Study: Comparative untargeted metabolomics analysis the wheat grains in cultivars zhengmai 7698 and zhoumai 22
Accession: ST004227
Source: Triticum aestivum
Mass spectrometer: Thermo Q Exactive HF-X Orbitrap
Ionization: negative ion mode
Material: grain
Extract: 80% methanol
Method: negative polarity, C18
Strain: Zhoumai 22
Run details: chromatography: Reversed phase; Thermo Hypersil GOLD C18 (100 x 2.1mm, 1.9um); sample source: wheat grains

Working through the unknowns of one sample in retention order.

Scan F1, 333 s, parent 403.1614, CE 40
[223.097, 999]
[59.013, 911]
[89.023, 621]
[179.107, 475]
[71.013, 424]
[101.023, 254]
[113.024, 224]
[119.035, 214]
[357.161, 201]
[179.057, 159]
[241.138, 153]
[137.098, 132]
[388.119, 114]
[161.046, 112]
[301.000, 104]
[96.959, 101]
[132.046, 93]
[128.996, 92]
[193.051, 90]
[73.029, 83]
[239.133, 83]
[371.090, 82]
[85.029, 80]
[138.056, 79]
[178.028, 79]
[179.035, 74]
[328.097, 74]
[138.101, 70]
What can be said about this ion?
Ion formula C18H27O10-; adduct and structure open. (p = 0.98) The spectrum may be mixed.
Peaks:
m/z 59.013 C2H3O2-
m/z 71.013 C3H3O2-
m/z 73.029 C3H5O2-
m/z 85.029 C4H5O2-
m/z 89.023 C3H5O3-
m/z 101.023 C4H5O3-
m/z 113.024 C5H5O3-
m/z 119.035 C4H7O4-
m/z 179.107 C11H15O2-

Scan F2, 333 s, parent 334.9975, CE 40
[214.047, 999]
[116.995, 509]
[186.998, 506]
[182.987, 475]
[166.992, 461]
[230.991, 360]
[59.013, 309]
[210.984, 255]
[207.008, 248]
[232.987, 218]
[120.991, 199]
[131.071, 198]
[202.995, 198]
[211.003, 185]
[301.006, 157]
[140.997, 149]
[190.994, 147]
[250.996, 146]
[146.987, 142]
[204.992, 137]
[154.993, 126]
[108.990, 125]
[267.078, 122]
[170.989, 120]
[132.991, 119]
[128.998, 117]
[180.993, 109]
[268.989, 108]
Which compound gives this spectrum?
No confident match or formula. The spectrum may be mixed.

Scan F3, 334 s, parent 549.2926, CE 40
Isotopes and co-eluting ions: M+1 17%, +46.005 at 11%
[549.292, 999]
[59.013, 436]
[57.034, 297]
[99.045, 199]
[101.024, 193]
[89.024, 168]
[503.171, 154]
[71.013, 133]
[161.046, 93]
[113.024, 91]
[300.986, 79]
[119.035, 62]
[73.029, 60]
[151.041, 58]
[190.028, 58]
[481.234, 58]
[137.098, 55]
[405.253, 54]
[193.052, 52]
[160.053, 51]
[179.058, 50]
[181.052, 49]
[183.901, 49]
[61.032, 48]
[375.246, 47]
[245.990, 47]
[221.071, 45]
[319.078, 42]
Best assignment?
No annotation.

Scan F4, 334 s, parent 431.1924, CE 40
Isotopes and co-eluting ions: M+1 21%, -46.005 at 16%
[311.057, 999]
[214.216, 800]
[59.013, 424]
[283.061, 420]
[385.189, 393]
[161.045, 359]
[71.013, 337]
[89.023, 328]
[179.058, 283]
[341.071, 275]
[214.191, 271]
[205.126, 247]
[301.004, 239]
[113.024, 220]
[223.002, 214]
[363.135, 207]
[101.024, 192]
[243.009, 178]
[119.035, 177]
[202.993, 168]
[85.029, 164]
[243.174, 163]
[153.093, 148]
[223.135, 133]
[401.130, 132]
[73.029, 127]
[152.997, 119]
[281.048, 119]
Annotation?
No annotation.

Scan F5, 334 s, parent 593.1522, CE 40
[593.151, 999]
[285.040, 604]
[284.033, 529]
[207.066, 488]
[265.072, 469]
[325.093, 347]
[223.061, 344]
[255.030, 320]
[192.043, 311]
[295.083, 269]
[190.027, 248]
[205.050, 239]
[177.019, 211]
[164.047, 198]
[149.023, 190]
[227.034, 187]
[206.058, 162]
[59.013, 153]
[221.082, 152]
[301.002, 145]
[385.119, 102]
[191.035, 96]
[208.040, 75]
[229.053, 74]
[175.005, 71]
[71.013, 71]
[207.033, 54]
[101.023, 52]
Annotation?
No confident match or formula. The spectrum may be mixed.

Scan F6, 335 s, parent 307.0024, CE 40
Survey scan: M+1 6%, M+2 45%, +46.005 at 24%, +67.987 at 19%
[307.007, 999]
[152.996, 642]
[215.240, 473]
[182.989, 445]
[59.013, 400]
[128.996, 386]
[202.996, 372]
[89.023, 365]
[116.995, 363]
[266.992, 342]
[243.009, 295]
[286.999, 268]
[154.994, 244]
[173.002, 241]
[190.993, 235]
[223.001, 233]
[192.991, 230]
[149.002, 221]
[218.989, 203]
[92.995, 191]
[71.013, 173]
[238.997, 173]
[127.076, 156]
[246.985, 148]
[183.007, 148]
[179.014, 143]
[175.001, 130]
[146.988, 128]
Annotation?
The ion at 152.996 would be the monomer if this is a proton-bound dimer.

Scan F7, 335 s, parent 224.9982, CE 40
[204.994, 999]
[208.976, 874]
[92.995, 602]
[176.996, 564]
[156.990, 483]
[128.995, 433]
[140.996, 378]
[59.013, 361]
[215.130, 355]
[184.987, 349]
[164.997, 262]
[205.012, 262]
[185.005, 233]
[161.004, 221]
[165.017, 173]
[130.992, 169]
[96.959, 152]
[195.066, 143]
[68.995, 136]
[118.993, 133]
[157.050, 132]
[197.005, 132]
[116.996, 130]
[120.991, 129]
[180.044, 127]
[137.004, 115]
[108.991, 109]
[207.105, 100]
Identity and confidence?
No annotation. The spectrum may be mixed.

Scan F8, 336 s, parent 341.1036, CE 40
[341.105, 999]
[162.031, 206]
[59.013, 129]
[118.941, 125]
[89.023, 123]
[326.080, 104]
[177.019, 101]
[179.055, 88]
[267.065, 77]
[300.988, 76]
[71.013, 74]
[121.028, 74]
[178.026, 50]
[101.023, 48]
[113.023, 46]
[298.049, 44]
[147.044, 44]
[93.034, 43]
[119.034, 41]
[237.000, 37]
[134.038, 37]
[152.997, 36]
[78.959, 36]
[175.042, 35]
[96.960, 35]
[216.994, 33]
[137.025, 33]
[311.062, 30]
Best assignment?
No confident match or formula. The spectrum may be mixed.

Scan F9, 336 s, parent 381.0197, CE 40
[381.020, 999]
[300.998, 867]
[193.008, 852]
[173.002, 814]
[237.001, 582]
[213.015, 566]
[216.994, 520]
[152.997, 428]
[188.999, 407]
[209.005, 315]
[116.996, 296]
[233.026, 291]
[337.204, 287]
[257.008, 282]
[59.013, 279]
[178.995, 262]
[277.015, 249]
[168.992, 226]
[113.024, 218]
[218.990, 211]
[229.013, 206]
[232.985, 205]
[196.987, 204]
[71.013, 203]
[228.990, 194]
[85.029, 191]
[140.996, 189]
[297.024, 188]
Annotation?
Unknown. The spectrum may be mixed.

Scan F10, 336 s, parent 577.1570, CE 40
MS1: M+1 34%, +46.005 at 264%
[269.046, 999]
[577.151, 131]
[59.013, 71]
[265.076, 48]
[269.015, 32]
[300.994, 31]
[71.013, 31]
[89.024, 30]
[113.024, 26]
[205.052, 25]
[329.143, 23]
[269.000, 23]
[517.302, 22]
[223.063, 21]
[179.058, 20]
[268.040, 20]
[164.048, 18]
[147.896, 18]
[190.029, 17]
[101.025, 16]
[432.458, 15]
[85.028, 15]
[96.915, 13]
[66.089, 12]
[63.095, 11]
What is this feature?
Ion formula C27H29O14-; adduct and structure open. This scan alone may not settle the call.

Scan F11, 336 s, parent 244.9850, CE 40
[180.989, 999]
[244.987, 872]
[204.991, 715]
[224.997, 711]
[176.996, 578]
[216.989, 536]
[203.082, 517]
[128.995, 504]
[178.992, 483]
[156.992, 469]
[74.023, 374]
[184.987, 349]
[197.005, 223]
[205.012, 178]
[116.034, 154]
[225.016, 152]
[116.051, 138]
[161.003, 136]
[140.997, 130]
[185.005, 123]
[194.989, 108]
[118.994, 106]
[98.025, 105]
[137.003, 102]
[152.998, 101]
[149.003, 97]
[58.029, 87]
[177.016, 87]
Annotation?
Mass differences fit CO to 216.989. The spectrum may be mixed.

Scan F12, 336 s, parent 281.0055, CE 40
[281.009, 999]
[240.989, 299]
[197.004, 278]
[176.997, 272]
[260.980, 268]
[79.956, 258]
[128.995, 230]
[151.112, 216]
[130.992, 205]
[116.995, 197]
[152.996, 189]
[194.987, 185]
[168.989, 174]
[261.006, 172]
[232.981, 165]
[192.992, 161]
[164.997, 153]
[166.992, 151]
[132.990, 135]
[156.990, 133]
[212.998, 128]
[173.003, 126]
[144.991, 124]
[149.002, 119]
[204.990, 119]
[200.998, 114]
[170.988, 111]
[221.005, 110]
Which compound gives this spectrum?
Unassigned. The spectrum may be mixed.

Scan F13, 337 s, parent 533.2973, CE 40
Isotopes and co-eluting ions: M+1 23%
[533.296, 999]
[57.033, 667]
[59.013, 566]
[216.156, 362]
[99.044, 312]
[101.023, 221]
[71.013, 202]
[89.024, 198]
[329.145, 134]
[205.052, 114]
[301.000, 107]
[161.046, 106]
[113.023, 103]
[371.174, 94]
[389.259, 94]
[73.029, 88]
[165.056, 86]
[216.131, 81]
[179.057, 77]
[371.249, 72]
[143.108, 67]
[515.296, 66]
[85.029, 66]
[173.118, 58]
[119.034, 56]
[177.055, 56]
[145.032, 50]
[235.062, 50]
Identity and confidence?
Unknown.

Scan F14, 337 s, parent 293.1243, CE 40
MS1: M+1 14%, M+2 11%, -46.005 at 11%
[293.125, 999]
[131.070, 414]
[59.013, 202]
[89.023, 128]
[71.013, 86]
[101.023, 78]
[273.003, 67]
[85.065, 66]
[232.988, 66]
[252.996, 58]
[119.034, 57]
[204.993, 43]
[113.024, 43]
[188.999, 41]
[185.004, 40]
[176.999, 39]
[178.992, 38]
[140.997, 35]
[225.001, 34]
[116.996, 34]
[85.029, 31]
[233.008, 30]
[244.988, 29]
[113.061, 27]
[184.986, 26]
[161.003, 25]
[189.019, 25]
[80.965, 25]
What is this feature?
Mass differences fit C6H10O5 to 131.070.

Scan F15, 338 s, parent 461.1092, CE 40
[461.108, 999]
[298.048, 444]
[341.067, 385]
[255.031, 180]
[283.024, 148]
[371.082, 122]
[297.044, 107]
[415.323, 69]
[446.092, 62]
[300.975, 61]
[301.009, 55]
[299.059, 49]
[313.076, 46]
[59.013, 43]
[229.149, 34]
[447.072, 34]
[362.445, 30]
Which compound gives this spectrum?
Ion formula C22H21O11-; adduct and structure open. The spectrum may be mixed.
